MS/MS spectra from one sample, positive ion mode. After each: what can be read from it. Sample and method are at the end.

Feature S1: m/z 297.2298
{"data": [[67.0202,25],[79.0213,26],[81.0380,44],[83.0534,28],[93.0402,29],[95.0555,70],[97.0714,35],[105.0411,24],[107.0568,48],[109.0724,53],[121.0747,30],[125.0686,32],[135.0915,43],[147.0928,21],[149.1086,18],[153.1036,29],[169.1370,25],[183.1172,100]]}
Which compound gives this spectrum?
Small ions: 135.0915 C8H11N2+. Retention time: 5.4 min.

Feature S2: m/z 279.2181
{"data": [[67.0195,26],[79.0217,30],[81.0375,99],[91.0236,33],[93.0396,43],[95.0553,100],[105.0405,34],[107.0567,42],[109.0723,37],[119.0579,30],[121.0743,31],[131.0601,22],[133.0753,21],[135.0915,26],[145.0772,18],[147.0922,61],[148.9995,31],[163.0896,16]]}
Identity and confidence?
Small ions: 135.0915 C8H11N2+, 133.0753 C8H9N2+. Retention time: 5.4 min.

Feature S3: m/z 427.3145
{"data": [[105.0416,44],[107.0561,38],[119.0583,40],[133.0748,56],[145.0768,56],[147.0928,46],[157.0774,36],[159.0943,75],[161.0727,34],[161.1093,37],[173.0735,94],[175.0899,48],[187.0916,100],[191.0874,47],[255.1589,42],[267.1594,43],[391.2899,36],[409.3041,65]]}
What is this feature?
Precursor loses H2O to 409.3041. Retention time: 5.7 min.

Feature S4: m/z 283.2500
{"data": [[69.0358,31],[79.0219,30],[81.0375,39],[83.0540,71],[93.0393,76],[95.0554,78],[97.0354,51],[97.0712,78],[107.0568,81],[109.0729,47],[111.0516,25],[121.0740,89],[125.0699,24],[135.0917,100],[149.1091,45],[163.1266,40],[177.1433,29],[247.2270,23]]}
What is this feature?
Unknown. Retention time: 6.3 min.

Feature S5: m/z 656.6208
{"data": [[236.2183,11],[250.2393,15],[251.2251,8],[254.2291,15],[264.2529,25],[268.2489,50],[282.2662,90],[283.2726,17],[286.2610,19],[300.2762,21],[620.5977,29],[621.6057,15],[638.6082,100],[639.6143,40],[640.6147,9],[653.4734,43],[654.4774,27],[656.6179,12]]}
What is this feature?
Probably Cer 40:0;O4, C40H81NO5, as [M+H]+. Much of the strong signal is not assigned to this ion. Retention time: 7.3 min.

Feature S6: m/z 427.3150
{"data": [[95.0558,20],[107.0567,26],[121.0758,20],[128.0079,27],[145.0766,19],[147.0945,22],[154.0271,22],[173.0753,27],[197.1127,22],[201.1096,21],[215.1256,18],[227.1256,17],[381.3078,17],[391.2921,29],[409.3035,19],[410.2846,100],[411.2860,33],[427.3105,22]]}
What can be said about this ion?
Precursor loses H2O to 409.3035, 2 H2O to 391.2921, CH2O2 to 381.3078. Small ions: 121.0758 C7H9N2+. Retention time: 5.5 min.

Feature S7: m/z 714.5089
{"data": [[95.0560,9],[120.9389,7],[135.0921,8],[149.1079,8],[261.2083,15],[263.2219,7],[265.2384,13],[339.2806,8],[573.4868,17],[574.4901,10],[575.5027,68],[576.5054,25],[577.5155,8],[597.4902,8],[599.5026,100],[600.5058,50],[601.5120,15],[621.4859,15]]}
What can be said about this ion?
Ion C39H73NO8P+, likely [M+H]+ of C39H72NO8P; structure open. Estimated probability 0.74. Retention time: 6.6 min.
Peaks: 261.2083 = C17H27NO+•; 263.2219 = C14H31O4+; 573.4868 = C37H65O4+ (C2H8NO4P lost); 575.5027 = C37H67O4+ (C2H6NO4P lost); 621.4859 = C34H70O7P+ (C5H3NO lost)

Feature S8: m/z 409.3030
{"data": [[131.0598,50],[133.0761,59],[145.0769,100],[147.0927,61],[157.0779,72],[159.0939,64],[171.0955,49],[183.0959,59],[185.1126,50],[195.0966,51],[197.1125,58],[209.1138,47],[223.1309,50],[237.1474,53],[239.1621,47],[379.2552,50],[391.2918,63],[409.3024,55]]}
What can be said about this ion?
Precursor loses H2O to 391.2918. Small ions: 133.0761 C8H9N2+, 131.0598 C8H7N2+. Retention time: 5.5 min.

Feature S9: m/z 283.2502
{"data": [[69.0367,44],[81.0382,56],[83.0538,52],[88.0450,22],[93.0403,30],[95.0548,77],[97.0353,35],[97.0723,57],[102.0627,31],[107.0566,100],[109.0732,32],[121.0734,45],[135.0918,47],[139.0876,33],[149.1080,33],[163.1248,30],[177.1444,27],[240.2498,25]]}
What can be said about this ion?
Not annotated. Retention time: 6.3 min.

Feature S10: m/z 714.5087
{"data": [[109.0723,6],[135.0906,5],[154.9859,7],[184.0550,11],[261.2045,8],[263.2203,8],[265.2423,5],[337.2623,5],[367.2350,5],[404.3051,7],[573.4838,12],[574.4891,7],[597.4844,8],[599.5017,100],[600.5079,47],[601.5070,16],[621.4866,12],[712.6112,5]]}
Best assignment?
Ion C39H73NO8P+, likely [M+H]+ of C39H72NO8P; structure open. Estimated probability 0.74. Retention time: 6.2 min.
Peaks: 263.2203 = C14H31O4+; 621.4866 = C34H70O7P+ (C5H3NO lost)

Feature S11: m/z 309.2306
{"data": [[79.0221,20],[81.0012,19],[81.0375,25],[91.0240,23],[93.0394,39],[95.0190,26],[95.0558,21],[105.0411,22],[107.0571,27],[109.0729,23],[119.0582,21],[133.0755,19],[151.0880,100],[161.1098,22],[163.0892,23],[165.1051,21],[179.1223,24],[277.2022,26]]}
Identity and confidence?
Small ions: 133.0755 C8H9N2+. Retention time: 5.8 min.

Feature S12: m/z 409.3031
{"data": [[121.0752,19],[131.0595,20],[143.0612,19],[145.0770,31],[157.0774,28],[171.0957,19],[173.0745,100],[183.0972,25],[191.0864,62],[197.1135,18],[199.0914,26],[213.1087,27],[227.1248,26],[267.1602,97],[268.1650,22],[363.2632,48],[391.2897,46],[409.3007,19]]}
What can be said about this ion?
Small ions: 131.0595 C8H7N2+, 121.0752 C7H9N2+. Retention time: 5.8 min.

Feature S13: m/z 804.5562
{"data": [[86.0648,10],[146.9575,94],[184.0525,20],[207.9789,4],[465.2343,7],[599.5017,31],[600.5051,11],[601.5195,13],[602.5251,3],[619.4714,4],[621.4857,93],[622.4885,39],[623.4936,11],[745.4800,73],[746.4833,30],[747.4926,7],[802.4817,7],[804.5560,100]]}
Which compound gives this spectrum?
Ion formula probably C44H80NNaO8P+. A better scan would help confirm this. Estimated probability 0.65. Retention time: 6.9 min.
Peaks: 745.4800 = C41H71NaO8P+ (C3H9N lost); 747.4926 = C41H73NaO8P+ (C3H7N lost); 804.5560 = precursor

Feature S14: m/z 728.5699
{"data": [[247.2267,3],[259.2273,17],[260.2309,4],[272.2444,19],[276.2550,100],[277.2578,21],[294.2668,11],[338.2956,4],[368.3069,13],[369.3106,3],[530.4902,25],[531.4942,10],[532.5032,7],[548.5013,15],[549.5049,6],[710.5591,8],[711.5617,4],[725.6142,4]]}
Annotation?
Ion formula probably C41H78NO9+. A better scan would help confirm this. Retention time: 7.1 min.

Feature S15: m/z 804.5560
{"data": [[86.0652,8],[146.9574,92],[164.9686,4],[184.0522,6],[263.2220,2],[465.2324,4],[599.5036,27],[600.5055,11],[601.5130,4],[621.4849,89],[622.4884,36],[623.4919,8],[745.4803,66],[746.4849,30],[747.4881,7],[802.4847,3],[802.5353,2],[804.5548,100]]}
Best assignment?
Ion formula probably C44H80NNaO8P+. A better scan would help confirm this. Estimated probability 0.68. Retention time: 7.0 min.
Peaks: 745.4803 = C41H71NaO8P+ (C3H9N lost); 804.5548 = precursor

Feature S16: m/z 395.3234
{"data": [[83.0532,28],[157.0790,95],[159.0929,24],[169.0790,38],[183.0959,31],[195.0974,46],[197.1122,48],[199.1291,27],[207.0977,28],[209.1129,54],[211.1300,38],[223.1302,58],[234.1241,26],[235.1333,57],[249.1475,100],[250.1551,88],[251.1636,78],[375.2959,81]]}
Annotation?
Not annotated. Retention time: 5.9 min.

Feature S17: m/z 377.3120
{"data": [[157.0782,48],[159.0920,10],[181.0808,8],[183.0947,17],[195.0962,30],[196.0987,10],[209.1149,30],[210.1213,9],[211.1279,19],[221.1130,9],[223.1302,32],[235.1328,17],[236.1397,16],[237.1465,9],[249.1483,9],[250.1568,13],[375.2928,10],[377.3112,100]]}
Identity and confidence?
Small ions: 159.0920 C10H11N2+. Possible markers: 159.0920 (tryptophan immonium). Retention time: 5.6 min.

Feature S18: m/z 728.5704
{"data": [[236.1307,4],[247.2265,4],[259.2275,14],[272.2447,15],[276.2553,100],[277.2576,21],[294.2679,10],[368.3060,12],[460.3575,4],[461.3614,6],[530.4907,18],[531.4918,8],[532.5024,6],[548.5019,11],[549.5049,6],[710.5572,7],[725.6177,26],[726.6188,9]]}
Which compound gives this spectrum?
Ion formula probably C41H78NO9+. A better scan would help confirm this. Retention time: 7.1 min.

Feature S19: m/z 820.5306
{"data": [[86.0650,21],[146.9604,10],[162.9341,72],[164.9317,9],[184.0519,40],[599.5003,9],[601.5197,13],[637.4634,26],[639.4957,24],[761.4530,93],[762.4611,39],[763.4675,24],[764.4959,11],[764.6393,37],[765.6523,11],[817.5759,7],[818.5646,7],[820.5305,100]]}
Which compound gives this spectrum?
Precursor loses C3H9N to 761.4530. Retention time: 7.2 min.

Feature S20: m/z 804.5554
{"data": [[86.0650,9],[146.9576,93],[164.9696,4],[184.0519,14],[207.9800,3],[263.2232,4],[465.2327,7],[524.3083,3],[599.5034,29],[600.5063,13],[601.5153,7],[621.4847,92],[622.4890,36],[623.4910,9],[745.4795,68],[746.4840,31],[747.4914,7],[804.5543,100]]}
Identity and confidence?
Ion formula probably C44H80NNaO8P+. A better scan would help confirm this. Estimated probability 0.68. Retention time: 6.9 min.
Peaks: 601.5153 = C37H70NaO4+; 745.4795 = C41H71NaO8P+ (C3H9N lost); 747.4914 = C41H73NaO8P+ (C3H7N lost); 804.5543 = precursor

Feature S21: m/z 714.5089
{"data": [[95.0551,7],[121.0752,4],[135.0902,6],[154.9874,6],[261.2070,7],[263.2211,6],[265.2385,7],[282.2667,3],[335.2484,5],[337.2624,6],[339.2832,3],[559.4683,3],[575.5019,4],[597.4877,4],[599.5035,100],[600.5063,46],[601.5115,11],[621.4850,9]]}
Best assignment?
Ion formula probably C39H73NO8P+. Estimated probability 0.78. Retention time: 6.5 min.
Peaks: 261.2070 = C14H29O4+; 263.2211 = C14H31O4+; 621.4850 = C34H70O7P+ (C5H3NO lost)

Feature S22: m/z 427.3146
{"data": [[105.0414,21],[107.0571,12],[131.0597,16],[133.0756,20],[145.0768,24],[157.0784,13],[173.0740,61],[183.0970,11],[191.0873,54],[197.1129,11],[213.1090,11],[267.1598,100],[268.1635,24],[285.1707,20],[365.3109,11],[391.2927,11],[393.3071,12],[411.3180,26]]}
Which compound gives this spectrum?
Precursor loses 2 H2O to 391.2927. Small ions: 133.0756 C8H9N2+, 131.0597 C8H7N2+. Retention time: 5.8 min.

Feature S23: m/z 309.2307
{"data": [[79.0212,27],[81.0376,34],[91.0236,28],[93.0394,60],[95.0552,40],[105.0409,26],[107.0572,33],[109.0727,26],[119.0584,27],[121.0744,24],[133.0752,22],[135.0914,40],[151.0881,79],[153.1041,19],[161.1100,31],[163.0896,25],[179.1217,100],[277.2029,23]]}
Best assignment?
Precursor loses CH4O to 277.2029. Small ions: 135.0914 C8H11N2+, 133.0752 C8H9N2+. Retention time: 5.8 min.

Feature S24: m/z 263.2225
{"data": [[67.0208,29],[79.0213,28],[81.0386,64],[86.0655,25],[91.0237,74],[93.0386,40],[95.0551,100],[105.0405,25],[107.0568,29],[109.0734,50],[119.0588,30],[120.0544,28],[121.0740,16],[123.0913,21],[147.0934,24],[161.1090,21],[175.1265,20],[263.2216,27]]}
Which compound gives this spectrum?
Small ions: 123.0913 C7H11N2+. Retention time: 5.8 min.

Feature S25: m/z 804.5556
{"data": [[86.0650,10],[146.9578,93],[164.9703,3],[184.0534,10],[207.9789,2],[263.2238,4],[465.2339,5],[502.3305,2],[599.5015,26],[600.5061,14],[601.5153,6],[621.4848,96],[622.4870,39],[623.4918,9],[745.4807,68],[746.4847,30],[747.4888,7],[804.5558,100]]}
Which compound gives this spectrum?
Tentatively the lipid PC 36:4 (C44H80NO8P, [M+Na]+). A better scan would help confirm this. Estimated probability 0.57. Retention time: 7.0 min.
Peaks: 600.5061 = C33H72NNaO4P+; 601.5153 = C37H70NaO4+; 745.4807 = C41H71NaO8P+ (C3H9N lost)

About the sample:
Source: Amanita phalloides
Instrument: impact HD
Setting: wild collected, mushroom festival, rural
Extract: methanol
Material: mushroom fruiting body tissue
Project: Mount Pisgah Mushrooms 2019 Samples
MassIVE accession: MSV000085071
